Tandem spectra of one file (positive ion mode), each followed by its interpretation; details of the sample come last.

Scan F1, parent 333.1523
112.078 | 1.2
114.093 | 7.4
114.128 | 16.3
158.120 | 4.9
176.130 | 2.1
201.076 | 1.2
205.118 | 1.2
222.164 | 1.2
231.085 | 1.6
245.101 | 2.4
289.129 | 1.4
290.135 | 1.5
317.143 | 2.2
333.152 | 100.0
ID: Best ion formula, uncertain: C13H26NaO8+. This scan alone may not settle the call. RT 2.0 min.

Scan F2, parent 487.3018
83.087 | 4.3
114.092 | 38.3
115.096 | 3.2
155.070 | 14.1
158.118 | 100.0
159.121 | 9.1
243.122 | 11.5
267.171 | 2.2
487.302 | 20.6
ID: Formula candidates: C24H43N2O8+ 0.38. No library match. RT 2.0 min.

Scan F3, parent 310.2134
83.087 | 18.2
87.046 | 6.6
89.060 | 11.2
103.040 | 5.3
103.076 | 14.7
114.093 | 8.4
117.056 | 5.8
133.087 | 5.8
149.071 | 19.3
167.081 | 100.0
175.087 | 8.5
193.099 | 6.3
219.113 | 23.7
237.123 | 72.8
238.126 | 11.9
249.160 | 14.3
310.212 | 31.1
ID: Fragments with one fitting formula: 89.060 C4H9O2+, 87.046 C4H7O2+, 83.087 C6H11+. Formula candidates: C16H28N3O3+ 0.49. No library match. RT 2.0 min.

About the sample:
Organism or sample type: Homo sapiens
Instrument: Q Exactive
Study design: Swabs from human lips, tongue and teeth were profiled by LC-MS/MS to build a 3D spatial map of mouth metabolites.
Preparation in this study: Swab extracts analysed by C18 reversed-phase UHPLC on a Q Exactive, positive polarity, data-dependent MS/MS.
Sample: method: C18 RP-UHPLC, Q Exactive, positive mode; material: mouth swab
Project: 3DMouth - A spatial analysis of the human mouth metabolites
Keywords: Human, Swab, Mouth, Teeth
